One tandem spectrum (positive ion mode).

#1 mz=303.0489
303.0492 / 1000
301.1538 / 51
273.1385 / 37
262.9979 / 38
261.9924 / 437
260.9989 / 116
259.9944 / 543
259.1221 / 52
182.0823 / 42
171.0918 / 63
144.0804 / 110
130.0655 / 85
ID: No confident formula. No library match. RT = 6.6 min

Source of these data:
Organism: Smenospongia (sponge)
Material: frozen sponge tissue
Setting: Florida Keys
Extract: dichloromethane-methanol (1:1)
Method: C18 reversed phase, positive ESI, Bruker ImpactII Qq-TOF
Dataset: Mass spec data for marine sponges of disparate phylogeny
